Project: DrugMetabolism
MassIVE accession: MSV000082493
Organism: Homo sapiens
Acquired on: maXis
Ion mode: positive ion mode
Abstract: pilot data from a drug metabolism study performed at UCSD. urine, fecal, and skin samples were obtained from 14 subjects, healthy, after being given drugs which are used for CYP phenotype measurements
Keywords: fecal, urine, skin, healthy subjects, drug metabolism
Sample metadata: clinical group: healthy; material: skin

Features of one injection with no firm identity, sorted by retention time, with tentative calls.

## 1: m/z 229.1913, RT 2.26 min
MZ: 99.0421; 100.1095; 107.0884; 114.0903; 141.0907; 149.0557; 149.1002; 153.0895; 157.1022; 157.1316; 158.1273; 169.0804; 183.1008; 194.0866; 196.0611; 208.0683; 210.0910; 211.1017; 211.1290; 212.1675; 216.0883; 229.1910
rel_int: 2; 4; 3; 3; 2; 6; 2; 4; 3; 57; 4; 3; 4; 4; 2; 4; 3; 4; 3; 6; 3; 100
ann: -; -; -; C6H12NO+; -; -; -; -; -; C8H17N2O+ (C4H8O lost); -; -; -; -; -; -; -; -; -; -; -; precursor
ID: Tentative composition C12H25N2O2+.

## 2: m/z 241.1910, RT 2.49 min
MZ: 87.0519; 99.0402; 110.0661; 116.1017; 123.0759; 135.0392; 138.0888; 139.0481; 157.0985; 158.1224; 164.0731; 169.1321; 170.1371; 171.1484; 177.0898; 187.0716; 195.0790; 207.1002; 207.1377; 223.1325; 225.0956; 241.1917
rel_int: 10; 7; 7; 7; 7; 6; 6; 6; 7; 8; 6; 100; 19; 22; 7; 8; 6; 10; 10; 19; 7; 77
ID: Ranked ion formulas (unconfirmed): C13H25N2O2+, score 0.09.

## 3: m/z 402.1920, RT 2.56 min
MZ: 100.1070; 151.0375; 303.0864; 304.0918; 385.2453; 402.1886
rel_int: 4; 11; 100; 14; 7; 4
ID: Ranked ion formulas (unconfirmed): C22H28NO6+, score 0.42.

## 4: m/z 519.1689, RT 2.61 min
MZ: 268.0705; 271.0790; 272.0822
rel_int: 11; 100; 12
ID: Tentative composition C20H32NaO14+. This ion alone may not settle the call.

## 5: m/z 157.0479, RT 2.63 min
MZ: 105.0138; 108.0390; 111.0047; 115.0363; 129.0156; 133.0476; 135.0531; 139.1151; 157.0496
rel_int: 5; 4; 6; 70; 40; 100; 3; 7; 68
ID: Tentative composition C7H9O4+. Possibly formed in the source. Much of the strong signal is not assigned to this ion.

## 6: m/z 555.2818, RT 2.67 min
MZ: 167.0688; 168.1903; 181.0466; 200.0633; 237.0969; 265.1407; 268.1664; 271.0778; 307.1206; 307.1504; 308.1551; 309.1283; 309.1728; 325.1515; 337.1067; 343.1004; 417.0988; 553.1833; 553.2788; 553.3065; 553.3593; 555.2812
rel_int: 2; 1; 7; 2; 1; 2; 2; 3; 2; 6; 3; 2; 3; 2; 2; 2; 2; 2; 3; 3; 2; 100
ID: Ranked ion formulas (unconfirmed): C29H39N4O7+, score 0.09.

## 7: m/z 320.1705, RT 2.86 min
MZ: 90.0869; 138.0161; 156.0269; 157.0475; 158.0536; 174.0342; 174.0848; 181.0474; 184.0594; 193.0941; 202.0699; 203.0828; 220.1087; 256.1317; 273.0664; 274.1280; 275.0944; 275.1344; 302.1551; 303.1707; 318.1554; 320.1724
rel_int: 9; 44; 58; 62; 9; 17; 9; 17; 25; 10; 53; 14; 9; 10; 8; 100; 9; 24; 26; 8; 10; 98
ann: -; -; -; C7H9O4+; -; -; -; -; -; -; C8H12NO5+; -; -; -; -; C12H20NO6+ (C2H6O lost); -; -; -; -; -; precursor
ID: Ion C14H26NO7+, likely [M+H]+ of C14H25NO7; structure open. A better scan would help confirm this.

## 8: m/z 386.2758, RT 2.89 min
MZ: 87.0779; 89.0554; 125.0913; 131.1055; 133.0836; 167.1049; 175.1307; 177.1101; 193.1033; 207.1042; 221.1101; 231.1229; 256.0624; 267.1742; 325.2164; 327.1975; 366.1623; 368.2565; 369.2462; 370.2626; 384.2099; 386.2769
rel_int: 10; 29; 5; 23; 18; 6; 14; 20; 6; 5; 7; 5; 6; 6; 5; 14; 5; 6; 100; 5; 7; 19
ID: Mass differences fit NH3 to 369.2462.

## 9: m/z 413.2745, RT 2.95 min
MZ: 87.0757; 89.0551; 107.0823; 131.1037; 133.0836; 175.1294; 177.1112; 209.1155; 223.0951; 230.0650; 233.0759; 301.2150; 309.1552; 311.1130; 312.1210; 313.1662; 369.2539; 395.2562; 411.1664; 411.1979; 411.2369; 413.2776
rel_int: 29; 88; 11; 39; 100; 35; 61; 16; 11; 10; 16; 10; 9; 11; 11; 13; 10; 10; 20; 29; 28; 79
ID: Tentative composition C19H41O9+. Much of the strong signal is not assigned to this ion.

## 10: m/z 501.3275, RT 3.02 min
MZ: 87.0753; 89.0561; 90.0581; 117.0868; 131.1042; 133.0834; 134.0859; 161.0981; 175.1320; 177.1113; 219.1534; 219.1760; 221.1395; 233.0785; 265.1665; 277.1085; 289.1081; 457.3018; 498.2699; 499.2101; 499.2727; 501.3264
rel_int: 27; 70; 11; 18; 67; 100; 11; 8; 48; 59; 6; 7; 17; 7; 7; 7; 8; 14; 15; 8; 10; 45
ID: Tentative composition C23H49O11+. Much of the strong signal is not assigned to this ion.

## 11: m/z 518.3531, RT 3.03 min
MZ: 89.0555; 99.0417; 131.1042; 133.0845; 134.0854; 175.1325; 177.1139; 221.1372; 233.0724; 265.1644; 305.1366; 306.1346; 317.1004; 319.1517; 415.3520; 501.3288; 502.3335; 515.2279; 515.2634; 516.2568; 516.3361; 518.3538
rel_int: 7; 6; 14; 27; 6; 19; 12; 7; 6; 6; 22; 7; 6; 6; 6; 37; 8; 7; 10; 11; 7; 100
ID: Mass differences fit NH3 to 501.3288.

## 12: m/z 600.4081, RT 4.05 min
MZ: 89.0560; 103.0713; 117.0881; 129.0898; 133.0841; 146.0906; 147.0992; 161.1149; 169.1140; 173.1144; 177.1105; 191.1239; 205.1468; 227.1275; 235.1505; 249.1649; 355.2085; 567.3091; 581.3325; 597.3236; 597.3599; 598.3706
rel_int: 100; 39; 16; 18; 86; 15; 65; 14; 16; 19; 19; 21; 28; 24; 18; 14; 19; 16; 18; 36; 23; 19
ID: Low-mass fragments fit 146.0906 C5H12N3O2+.

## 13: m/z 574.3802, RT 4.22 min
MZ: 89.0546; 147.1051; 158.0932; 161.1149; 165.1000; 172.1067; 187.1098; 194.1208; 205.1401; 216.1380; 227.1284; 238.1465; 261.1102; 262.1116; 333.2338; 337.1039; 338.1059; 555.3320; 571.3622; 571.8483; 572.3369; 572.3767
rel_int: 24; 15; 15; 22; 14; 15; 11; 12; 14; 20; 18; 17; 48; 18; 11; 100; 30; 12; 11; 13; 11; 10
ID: Tentative composition C26H56NO12+. The call may need more than this one scan. Much of the strong signal is not assigned to this ion.

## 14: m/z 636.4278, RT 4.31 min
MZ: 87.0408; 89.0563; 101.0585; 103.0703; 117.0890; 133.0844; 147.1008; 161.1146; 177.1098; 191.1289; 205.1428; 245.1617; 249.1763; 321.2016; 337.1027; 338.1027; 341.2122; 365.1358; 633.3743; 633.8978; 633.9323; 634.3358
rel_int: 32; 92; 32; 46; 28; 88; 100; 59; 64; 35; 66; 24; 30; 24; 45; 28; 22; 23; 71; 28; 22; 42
ann: -; -; C5H9O2+; -; -; -; C7H15O3+; -; -; C9H19O4+; C10H21O4+; -; -; -; -; -; C22H29O3+; C15H26O8P+; -; -; -; -
ID: Tentative composition C32H63NO9P+. The call may need more than this one scan.

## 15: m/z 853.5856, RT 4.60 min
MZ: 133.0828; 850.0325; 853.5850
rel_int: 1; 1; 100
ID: Ion formula C42H86NaO15+; adduct and structure open. This ion alone may not settle the call.

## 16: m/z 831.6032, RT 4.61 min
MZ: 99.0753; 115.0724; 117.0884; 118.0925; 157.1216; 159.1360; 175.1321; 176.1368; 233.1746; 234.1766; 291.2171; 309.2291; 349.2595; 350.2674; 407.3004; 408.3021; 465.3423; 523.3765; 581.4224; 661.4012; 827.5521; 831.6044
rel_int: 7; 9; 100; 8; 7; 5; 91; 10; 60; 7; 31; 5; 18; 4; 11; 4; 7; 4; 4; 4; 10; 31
ann: -; -; -; -; C9H17O2+; C9H19O2+; C9H19O3+; -; C12H25O4+; -; C15H31O5+; C15H33O6+; C18H37O6+; -; C21H43O7+; -; C24H49O8+; -; -; -; -; precursor
ID: Ion formula C42H87O15+; adduct and structure open.

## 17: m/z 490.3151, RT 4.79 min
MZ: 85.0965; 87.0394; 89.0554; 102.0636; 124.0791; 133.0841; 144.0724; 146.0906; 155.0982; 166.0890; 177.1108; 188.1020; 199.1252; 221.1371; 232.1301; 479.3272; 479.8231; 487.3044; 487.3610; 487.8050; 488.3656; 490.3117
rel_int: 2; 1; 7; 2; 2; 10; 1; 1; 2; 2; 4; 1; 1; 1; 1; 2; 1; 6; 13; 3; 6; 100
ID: Low-mass fragments fit 146.0906 C5H12N3O2+.

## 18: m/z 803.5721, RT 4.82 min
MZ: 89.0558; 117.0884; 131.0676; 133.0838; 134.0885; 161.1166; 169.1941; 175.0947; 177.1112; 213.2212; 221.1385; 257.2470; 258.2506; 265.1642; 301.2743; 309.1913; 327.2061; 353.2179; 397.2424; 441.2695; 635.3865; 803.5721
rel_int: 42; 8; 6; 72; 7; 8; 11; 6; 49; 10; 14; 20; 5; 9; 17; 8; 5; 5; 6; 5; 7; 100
ann: -; -; -; -; -; C8H17O3+; C12H25+; C8H15O4+; C8H17O4+; C14H29O+; C10H21O5+; C16H33O2+; -; C12H25O6+; C18H37O3+; C14H29O7+; -; C16H33O8+; C18H37O9+; C20H41O10+; C28H59O15+; precursor
ID: Tentative composition C40H83O15+.

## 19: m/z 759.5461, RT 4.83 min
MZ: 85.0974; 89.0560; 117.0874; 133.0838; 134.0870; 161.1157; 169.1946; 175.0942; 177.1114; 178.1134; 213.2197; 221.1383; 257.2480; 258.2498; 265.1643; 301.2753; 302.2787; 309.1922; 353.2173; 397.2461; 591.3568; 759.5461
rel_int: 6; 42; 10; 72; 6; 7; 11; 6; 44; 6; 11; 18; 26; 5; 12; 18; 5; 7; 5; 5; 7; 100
ann: -; -; -; -; -; C8H17O3+; C12H25+; C8H15O4+; C8H17O4+; -; C14H29O+; C10H21O5+; C16H33O2+; -; C12H25O6+; C18H37O3+; -; C14H29O7+; C16H33O8+; C18H37O9+; C26H55O14+; precursor
ID: Tentative composition C38H79O14+.

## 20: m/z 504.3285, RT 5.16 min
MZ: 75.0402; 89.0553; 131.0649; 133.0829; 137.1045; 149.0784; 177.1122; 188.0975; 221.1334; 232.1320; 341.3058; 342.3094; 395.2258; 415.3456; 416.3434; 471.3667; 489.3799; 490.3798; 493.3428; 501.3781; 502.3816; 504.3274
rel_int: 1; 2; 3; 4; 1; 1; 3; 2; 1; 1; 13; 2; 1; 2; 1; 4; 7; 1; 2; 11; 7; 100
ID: Tentative composition C29H46NO6+. The call may need more than this one scan.

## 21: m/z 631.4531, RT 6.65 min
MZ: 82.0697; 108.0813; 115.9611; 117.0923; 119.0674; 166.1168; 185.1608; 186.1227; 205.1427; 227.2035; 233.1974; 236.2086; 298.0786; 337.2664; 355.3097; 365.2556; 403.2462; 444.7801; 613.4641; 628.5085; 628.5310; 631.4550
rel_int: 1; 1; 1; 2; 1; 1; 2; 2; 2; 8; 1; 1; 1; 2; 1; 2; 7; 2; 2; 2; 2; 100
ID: Low-mass fragments fit 117.0923 C6H13O2+, 108.0813 C7H10N+.

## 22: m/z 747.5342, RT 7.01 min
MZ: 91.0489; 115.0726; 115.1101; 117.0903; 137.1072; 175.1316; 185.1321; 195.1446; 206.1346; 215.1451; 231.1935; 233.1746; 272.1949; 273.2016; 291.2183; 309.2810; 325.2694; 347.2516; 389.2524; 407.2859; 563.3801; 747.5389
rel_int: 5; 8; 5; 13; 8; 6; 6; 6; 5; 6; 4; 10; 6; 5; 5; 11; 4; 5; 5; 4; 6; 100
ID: Low-mass fragments fit 137.1072 C8H13N2+.
